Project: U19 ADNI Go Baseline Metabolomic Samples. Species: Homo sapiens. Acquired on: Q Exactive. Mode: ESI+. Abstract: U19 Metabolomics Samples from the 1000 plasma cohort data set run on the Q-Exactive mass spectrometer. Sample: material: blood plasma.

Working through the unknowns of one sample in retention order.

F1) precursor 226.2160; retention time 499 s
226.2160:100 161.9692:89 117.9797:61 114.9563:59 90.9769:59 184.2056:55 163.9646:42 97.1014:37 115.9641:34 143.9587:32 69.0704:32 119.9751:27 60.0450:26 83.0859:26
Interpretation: Likely inorganic or metal-containing ion. Confidence 0.80.

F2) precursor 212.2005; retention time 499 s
212.2004:100[C13H26NO+ precursor] 170.1900:77[C11H24N+ (loss of C2H2O)] 97.1014:63[C7H13+ (loss of C6H13NO)] 83.0859:58[C6H11+ (loss of C7H15NO)] 149.9401:43 60.0450:36[C2H6NO+ (loss of C11H20)] 55.0549:31[C4H7+ (loss of C9H19NO)] 69.0704:29[C5H9+ (loss of C8H17NO)] 100.1122:25[C6H14N+ (loss of C7H12O)] 131.9296:25 88.0761:23[C4H10NO+ (loss of C9H16)] 153.1635:18[C11H21+ (loss of C2H5NO)] 64.0164:14 172.9773:12
Interpretation: C13H26NO+; most likely C13H25NO as [M+H]+. No structure assigned. Confidence 0.85.

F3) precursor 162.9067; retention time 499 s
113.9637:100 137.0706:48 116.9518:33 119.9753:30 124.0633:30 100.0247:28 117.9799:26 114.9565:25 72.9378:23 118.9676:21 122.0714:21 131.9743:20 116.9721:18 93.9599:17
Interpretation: Likely inorganic or metal-containing ion. Confidence 0.80.
